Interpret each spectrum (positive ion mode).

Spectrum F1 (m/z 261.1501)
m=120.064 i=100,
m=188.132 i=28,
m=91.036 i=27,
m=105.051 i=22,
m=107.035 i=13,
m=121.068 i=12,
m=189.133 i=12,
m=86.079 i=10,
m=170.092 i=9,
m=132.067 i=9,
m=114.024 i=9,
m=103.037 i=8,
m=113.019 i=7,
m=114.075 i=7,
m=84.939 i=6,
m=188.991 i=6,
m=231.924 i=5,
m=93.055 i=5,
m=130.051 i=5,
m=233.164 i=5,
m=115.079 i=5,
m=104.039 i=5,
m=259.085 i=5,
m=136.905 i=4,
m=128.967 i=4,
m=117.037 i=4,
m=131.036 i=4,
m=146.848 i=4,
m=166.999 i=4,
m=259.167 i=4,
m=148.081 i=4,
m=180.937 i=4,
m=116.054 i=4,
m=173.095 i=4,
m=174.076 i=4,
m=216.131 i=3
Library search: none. Formula: undetermined. Small ions: 93.055 C3H9O3+. Retention time: 3.3 min.

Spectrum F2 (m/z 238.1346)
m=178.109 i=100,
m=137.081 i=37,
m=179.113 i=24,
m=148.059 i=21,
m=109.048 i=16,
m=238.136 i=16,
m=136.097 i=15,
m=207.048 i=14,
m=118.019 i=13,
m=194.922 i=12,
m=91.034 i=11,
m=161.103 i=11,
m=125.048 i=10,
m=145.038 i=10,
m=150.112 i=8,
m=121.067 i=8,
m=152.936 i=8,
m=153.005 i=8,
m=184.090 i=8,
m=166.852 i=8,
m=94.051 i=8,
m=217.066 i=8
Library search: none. Formula: undetermined. Retention time: 4.3 min.

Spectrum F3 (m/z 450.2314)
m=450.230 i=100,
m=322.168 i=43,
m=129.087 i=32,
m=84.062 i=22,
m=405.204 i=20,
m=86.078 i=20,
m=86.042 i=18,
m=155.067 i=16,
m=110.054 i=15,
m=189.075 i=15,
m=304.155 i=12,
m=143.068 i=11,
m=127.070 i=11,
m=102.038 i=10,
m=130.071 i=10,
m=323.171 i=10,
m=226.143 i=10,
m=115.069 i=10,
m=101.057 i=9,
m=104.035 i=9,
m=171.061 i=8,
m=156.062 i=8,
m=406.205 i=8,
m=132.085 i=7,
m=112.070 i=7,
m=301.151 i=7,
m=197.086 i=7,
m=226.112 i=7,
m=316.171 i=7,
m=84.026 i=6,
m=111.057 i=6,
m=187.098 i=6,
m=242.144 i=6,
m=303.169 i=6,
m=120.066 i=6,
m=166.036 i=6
Best ion formula, uncertain: C19H33N5NaO6+. Another ion of the same compound would help confirm this. Retention time: 2.3 min.

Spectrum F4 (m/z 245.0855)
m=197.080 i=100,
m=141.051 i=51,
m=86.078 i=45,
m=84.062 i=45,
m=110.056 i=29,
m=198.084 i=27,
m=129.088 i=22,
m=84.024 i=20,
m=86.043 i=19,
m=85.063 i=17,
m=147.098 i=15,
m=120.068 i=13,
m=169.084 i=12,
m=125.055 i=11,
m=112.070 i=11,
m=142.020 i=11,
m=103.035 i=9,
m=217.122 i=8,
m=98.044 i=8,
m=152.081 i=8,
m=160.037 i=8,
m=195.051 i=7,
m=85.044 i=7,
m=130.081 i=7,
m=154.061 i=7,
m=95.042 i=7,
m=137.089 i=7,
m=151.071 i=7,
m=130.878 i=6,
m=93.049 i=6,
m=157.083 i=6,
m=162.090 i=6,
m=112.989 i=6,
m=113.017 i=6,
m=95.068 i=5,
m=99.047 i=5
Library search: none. Formula: undetermined. Small ions: 154.061 C6H8N3O2+. Retention time: 2.2 min.

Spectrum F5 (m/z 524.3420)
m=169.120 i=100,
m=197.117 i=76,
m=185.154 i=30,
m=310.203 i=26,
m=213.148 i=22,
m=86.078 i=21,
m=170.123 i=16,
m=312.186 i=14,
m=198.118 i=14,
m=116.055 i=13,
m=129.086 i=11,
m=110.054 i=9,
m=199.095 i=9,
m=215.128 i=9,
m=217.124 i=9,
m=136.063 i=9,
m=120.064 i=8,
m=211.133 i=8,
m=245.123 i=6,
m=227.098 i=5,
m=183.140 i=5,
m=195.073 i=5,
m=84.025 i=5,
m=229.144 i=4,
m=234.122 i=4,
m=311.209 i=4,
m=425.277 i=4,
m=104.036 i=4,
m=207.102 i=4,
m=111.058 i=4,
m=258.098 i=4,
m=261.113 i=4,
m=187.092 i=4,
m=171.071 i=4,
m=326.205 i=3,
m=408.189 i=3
Ion C26H46N5O6+, likely [M+H]+ of C26H45N5O6; structure open. A better scan would help confirm this. Retention time: 2.7 min.
Ranked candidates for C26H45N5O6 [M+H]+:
- CC(C)CC(NC(=O)C(N)C(C)C)C(=O)N1CCCC1C(=O)NC(C(=O)N1CCCC1C(=O)O)C(C)C: 0.32
- CCC(C)C(NC(=O)C(N)C(C)C)C(=O)N1CCCC1C(=O)NC(C(=O)N1CCCC1C(=O)O)C(C)C (in silico): 0.03
- not listed: 0.65
Annotated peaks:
- 312.186 = C10H26N5O6+
- 227.098 = C5H15N4O6+
- 213.148 = C12H21O3+
- 211.133 = C12H19O3+
- 207.102 = C12H15O3+
- 197.117 = C11H17O3+
- 195.073 = C4H11N4O5+
- 185.154 = C11H21O2+

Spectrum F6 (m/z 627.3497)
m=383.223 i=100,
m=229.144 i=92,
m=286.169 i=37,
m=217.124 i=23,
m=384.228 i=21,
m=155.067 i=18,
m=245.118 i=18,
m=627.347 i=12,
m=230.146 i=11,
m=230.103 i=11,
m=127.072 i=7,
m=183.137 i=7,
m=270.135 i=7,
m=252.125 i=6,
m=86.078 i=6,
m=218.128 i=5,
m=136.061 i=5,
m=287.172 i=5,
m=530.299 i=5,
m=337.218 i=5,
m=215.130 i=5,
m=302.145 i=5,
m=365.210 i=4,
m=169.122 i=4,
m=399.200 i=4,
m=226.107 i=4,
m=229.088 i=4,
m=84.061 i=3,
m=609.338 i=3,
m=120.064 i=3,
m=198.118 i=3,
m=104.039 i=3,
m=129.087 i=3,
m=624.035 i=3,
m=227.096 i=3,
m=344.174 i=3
[M+H]+ of C32H46N6O7; a weak lead is Isoleucine, L-prolyl-phenylalanyl-prolylglycyl-prolyl-, CCC(C)C(NC(=O)C1CCCN1C(=O)CNC(=O)C1CCCN1C(=O)C(Cc1ccccc1)NC(=O)C1CCCN1)C(=O)O or something close to it. Likely class: Polypeptides. A better scan would help confirm this. Retention time: 2.8 min.
Ranked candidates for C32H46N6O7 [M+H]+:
- Isoleucine, L-prolyl-phenylalanyl-prolylglycyl-prolyl-, CCC(C)C(NC(=O)C1CCCN1C(=O)CNC(=O)C1CCCN1C(=O)C(Cc1ccccc1)NC(=O)C1CCCN1)C(=O)O: 0.61
- CC(C)CC(NC(=O)C1CCCN1C(=O)CNC(=O)C1CCCN1C(=O)C(Cc1ccccc1)NC(=O)C1CCCN1)C(=O)O (in silico): 0.03
- not listed: 0.36
Annotated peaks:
- 627.347 = C32H47N6O7+ (precursor)
- 530.299 = C27H40N5O6+
- 302.145 = C11H20N5O5+
- 286.169 = C17H22N2O2+•
- 245.118 = C15H17O3+
- 215.130 = C12H15N4+
- 169.122 = C10H17O2+
- 136.061 = C5H6N5+

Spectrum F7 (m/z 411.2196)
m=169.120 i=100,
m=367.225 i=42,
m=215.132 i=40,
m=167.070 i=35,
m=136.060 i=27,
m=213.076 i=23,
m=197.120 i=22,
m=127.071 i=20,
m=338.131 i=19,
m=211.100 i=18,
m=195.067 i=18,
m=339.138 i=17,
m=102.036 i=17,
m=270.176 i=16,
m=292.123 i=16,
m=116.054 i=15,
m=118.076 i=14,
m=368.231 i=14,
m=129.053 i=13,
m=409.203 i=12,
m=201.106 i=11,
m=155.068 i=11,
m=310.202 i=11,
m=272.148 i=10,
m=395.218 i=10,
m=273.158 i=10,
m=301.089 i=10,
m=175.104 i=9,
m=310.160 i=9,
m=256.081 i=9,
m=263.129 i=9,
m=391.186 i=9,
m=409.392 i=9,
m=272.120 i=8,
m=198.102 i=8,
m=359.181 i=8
Best ion formula, uncertain: C23H28FN4O2+. Retention time: 3.0 min.

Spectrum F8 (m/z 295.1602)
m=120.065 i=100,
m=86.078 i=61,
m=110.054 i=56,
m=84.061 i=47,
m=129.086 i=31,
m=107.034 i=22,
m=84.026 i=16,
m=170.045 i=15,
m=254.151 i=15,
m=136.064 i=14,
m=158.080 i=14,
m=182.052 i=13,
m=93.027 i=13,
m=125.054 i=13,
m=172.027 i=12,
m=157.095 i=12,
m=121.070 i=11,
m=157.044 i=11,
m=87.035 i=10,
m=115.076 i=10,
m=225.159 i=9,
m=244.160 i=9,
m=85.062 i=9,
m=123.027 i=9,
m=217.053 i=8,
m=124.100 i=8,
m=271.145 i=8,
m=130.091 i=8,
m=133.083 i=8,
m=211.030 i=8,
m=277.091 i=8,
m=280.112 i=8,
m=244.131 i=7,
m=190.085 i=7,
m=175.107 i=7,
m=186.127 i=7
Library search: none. Formula: undetermined. Small ions: 120.065 C4H10NO3+. Retention time: 2.2 min.

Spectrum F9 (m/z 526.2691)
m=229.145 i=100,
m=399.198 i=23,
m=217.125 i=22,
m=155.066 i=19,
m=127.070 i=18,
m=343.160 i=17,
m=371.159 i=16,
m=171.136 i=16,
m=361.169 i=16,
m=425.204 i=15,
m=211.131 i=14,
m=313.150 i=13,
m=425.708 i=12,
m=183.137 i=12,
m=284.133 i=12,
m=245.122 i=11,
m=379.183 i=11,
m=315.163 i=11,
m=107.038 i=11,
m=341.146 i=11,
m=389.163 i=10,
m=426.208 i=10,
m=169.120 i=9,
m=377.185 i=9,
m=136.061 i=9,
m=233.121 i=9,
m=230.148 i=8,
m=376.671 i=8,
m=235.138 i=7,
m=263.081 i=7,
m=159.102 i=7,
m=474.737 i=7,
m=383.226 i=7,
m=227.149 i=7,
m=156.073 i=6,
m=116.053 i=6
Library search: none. Formula: undetermined. Retention time: 3.0 min.

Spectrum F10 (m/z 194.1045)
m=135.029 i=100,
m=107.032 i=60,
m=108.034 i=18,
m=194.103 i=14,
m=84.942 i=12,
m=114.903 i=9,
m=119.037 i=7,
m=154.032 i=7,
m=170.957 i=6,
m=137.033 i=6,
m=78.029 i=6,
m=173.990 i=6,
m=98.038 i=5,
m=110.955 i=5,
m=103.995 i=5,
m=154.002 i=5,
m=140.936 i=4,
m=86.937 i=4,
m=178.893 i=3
Best ion formula, uncertain: C8H12N5O+. A better scan would help confirm this. Retention time: 3.6 min.

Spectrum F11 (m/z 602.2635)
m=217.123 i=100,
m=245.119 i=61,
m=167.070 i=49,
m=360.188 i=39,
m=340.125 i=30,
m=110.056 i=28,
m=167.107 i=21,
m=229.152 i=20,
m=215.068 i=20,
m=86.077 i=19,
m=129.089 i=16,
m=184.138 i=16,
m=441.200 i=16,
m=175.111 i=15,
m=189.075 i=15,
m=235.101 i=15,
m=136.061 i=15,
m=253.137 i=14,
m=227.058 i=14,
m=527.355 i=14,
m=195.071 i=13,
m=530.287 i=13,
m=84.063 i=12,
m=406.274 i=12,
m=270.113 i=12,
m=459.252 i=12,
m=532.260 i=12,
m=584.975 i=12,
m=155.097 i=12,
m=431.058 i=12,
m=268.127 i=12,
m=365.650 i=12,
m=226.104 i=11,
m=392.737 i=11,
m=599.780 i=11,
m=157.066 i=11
Ion C29H40N5O7S+, likely [M+H]+ of C29H39N5O7S; structure open. A better scan would help confirm this. Retention time: 3.2 min.
Ranked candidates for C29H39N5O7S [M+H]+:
- CSCCC(NC(=O)C1CCC(=O)N1)C(=O)N1CCCC1C(=O)NC(Cc1ccccc1)C(=O)N1CCCC1C(=O)O (in silico): 0.20
- not listed: 0.80
Annotated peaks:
- 532.260 = C26H38N5O5S+
- 530.287 = C28H40N3O7+
- 406.274 = C27H36NO2+
- 360.188 = C14H26N5O6+
- 340.125 = C13H18N5O6+
- 253.137 = C13H21N2OS+
- 235.101 = C11H15N4S+
- 227.058 = C7H15O6S+
- 217.123 = C14H17O2+
- 195.071 = C8H11N4S+
- 189.075 = C8H13O5+
- 175.111 = C12H15O+
- 167.107 = C10H15O2+
- 167.070 = C9H11O3+

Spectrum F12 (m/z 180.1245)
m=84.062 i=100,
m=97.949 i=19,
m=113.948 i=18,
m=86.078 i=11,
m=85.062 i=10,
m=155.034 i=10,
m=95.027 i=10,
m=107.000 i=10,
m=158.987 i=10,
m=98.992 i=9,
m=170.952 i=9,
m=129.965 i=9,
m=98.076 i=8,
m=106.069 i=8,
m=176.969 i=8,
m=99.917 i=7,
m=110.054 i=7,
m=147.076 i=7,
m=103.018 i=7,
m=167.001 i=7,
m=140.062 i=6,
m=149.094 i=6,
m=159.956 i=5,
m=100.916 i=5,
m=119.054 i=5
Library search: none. Formula: undetermined. Retention time: 2.2 min.

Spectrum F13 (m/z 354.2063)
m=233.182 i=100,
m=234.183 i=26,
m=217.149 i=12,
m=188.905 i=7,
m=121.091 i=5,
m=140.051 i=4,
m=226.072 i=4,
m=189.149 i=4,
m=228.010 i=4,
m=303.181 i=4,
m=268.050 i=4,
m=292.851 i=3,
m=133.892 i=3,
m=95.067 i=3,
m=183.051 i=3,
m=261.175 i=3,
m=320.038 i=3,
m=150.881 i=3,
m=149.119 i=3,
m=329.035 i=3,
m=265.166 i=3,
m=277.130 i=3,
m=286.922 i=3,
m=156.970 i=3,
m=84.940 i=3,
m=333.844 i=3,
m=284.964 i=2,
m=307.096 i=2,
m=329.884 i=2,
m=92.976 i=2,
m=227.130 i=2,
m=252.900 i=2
Best ion formula, uncertain: C22H28NO3+. A better scan would help confirm this. Some main peaks are unassigned, so the spectrum may be mixed. Retention time: 3.9 min.

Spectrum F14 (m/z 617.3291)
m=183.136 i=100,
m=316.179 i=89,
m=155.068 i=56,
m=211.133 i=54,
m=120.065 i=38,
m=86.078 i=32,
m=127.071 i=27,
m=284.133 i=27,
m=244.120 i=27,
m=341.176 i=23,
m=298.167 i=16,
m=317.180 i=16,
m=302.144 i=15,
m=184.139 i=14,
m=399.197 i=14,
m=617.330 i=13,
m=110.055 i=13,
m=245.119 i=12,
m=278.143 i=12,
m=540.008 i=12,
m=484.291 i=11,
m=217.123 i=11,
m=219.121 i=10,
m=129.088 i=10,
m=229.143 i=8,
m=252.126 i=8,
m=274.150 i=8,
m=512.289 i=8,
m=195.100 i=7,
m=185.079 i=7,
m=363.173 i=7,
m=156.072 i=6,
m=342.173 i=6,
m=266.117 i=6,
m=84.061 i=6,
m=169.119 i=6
Ion C30H45N6O8+, likely [M+H]+ of C30H44N6O8; structure open. A better scan would help confirm this. Retention time: 2.7 min.
Ranked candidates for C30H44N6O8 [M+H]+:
- CCC(C)C(NC(=O)C1CCCN1C(=O)C(Cc1ccccc1)NC(=O)C1CCCN1C(=O)CN)C(=O)NC(CO)C(=O)O (in silico): 0.06
- CC(C)CC(NC(=O)C1CCCN1C(=O)C(Cc1ccccc1)NC(=O)C1CCCN1C(=O)CN)C(=O)NC(CO)C(=O)O (in silico): 0.04
- not listed: 0.90
Annotated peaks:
- 617.330 = C30H45N6O8+ (precursor)
- 512.289 = C27H38N5O5+
- 316.179 = C21H22N3+
- 298.167 = C16H20N5O+
- 274.150 = C10H20N5O4+
- 266.117 = C17H16NO2+
- 244.120 = C12H14N5O+
- 229.143 = C12H21O4+
- 217.123 = C14H17O2+
- 211.133 = C12H19O3+
- 195.100 = C7H11N6O+
- 169.119 = C6H13N6+
- 120.065 = C4H10NO3+

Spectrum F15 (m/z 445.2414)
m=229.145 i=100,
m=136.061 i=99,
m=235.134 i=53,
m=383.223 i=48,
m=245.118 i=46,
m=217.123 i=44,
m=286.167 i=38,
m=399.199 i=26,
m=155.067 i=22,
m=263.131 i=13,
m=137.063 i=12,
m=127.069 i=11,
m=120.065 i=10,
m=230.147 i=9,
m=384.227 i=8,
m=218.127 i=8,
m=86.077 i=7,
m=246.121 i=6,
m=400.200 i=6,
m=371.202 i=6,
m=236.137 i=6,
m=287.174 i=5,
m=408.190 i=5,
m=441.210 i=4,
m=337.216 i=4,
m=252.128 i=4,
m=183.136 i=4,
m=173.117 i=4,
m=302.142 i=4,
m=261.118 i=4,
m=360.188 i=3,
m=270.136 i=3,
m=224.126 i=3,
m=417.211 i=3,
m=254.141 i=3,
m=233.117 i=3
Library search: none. Formula: undetermined. Precursor loses C2H6O to 399.199. Small ions: 120.065 C4H10NO3+. Retention time: 3.1 min.

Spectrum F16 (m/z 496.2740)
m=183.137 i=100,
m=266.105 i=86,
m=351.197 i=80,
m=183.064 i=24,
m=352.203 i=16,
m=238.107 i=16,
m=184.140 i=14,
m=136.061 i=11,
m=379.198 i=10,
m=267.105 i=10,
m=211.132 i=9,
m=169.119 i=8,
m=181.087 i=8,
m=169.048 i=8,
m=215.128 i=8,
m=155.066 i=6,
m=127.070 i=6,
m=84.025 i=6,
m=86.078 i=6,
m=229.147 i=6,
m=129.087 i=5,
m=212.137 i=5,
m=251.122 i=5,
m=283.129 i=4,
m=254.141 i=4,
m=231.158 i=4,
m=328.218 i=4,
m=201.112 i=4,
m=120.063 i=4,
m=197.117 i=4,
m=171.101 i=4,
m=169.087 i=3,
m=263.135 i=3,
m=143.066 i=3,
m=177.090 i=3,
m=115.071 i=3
Best ion formula, uncertain: C23H38N5O7+. A better scan would help confirm this. Retention time: 2.7 min.
Annotated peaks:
- 379.198 = C18H27N4O5+
- 328.218 = C11H30N5O6+
- 283.129 = C13H19N2O5+
- 266.105 = C16H14N2O2+•
- 201.112 = C10H17O4+
- 197.117 = C11H17O3+
- 183.137 = C11H19O2+
- 183.064 = C7H9N3O3+•
- 155.066 = C3H11N2O5+

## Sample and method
Mass spectrometer: maXis
Method: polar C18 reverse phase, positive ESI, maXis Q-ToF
Time: 72 h anaerobic incubation
Run type: medium control
Strain: Lachnospiraceae sp. CC70A
Extract: methanol
Medium: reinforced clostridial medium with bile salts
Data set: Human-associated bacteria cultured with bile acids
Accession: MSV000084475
